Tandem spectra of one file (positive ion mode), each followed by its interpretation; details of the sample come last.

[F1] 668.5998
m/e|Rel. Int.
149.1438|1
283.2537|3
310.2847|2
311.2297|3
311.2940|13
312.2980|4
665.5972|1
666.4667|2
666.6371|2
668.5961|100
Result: Reads as inorganic or metal-containing ion. This scan alone may not settle the call. Eluted at 10.7 min.

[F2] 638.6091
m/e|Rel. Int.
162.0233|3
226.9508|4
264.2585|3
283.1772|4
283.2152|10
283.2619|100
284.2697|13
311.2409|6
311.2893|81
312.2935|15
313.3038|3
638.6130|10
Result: Tentative composition C40H80NO4+. Eluted at 10.8 min.
Chance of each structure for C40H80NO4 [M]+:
- CCCCCCCCCCCCCCCCCC(=O)OCC[N+](C)(C)CCOC(=O)CCCCCCCCCCCCCCC: 30%
- something else: 70%

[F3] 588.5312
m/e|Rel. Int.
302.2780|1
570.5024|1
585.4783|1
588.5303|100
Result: The ion is C36H71NNaO3+. This ion alone may not settle the call. Eluted at 10.0 min.

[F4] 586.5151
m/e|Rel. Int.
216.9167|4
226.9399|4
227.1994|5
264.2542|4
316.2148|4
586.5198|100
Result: The ion is C36H69NNaO3+. This ion alone may not settle the call. Eluted at 9.5 min.

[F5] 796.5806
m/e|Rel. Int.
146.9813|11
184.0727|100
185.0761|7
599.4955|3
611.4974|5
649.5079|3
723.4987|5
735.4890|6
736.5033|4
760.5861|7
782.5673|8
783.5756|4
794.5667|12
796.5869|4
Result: Tentative composition C45H83NO8P+. Eluted at 8.1 min.

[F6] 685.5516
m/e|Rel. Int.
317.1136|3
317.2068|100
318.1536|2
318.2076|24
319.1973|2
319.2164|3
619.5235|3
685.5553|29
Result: Ion C45H74NaO3+, likely [M+Na]+ of C45H74O3; structure open. Class: Steroids and steroid derivatives. This scan alone may not settle the call. Eluted at 10.9 min.

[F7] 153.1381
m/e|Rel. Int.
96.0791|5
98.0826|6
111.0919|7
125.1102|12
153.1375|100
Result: Neutral losses: C3H6 to 111.0919. The ion is C9H17N2+. This scan alone may not settle the call. Eluted at 9.2 min.

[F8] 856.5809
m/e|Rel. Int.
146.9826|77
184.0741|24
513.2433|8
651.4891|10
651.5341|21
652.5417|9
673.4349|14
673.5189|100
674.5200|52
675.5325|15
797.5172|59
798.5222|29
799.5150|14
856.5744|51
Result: Ion C48H84NNaO8P+, likely [M+Na]+ of C48H84NO8P; structure open. Eluted at 7.7 min.

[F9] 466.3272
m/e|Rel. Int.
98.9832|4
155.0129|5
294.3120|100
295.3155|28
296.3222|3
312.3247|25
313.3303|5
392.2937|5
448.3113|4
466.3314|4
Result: The ion is C23H49NO6P+. This scan alone may not settle the call. Eluted at 6.6 min.

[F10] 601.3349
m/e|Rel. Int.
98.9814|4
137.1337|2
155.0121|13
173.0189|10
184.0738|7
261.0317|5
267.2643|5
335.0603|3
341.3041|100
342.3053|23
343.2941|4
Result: Probably LPI 18:0, C27H53O12P, as [M+H]+. Eluted at 6.7 min.

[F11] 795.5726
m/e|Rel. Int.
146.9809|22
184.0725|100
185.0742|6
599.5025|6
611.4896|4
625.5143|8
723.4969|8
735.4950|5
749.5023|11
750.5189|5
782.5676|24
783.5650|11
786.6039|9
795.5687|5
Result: Tentative composition C45H81NO8P+. Eluted at 8.3 min.

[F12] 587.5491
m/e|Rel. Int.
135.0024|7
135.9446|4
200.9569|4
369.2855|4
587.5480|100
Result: Reads as inorganic or metal-containing ion. This scan alone may not settle the call. Eluted at 10.5 min.

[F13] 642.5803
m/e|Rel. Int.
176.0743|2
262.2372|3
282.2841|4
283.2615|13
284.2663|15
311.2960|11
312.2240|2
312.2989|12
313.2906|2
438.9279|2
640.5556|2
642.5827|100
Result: Tentative composition C42H76NO3+. This scan alone may not settle the call. Eluted at 10.6 min.

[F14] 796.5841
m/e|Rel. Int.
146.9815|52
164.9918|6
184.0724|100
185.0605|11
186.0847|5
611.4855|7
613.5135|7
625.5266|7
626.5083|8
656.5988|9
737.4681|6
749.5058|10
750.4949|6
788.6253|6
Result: Ion C45H83NO8P+, likely [M+H]+ of C45H82NO8P; structure open. Class: Glycerophospholipids. Eluted at 11.0 min.

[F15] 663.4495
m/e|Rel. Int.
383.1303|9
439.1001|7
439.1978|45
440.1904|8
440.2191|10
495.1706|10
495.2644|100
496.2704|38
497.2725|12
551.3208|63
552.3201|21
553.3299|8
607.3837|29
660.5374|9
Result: The ion is C42H64O4P+. This scan alone may not settle the call. Some main peaks are unassigned, so the spectrum may be mixed. Eluted at 9.9 min.

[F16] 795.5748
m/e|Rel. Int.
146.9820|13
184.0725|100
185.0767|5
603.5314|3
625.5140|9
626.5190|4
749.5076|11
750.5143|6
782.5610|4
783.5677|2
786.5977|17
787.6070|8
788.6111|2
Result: Tentative composition C45H81NO8P+. Eluted at 8.8 min.

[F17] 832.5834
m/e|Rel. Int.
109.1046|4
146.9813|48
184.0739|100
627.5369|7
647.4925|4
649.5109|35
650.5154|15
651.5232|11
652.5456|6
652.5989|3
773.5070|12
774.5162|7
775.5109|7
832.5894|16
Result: Neutral losses: C3H9N to 773.5070. Tentative composition C46H84NNaO8P+. Eluted at 8.9 min.

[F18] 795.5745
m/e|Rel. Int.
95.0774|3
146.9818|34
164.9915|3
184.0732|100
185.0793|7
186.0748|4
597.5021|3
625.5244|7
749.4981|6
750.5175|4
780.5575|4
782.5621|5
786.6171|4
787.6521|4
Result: Tentative composition C45H81NO8P+. Eluted at 10.5 min.

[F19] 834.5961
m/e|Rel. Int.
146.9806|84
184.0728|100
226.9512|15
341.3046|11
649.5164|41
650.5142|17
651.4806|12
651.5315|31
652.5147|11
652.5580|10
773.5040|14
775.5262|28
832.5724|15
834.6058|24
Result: Neutral losses: C3H9N to 775.5262. Ion C48H85NO8P+, likely [M+H]+ of C48H84NO8P; structure open. Class: Glycerophospholipids. This scan alone may not settle the call. Eluted at 9.5 min.

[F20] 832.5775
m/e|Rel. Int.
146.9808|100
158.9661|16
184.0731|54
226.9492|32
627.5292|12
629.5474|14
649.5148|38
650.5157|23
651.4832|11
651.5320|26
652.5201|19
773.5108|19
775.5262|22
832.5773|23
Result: Tentative composition C48H83NO8P+. Eluted at 9.4 min.

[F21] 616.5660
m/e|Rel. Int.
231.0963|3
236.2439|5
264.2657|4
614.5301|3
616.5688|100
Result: Tentative composition C40H74NO3+. This scan alone may not settle the call. Eluted at 10.6 min.

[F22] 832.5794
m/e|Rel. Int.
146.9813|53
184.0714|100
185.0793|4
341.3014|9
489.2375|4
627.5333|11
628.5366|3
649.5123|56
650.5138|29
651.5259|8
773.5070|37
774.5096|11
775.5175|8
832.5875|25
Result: Neutral losses: C3H9N to 773.5070. Tentative composition C46H84NNaO8P+. Class: Glycerophospholipids. Eluted at 8.4 min.

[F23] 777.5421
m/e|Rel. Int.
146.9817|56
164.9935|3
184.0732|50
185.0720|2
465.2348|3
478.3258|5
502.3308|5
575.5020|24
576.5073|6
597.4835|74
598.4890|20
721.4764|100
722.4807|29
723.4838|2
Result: Neutral losses: C4H8 to 721.4764, C6H12O6 to 597.4835. Eluted at 6.8 min.

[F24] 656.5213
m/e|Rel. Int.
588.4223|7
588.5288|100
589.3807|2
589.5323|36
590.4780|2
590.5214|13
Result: Reads as inorganic or metal-containing ion. Eluted at 10.0 min.

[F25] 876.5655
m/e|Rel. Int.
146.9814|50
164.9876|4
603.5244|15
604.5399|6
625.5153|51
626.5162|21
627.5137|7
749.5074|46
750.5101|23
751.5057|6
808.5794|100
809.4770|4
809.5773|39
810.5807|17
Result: Tentative composition C47H84NNaO10P+. This ion alone may not settle the call. Eluted at 11.3 min.

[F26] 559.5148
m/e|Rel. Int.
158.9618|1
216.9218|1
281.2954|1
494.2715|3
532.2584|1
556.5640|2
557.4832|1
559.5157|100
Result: Reads as inorganic or metal-containing ion. This scan alone may not settle the call. Eluted at 9.8 min.

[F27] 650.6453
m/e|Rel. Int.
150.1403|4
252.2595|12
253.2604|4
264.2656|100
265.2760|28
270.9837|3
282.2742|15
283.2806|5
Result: The ion is C42H84NO3+. This scan alone may not settle the call. Some main peaks are unassigned, so the spectrum may be mixed. Eluted at 9.6 min.

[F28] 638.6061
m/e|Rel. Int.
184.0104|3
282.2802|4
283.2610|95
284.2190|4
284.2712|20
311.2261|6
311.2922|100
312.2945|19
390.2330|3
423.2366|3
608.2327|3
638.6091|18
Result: Tentative composition C40H80NO4+. Eluted at 10.3 min.

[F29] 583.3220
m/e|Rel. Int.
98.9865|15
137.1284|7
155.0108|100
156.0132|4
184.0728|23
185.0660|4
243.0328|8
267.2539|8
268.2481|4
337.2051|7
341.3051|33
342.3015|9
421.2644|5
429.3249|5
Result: Probably LPI 18:0, C27H53O12P, as [M+H-H2O]+. Eluted at 6.7 min.

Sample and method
Source given for the study: animalia
Instrument: maXis
Preparation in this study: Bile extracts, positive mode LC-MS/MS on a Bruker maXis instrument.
Material: bile
Method: positive mode LC-MS/MS, maXis
Data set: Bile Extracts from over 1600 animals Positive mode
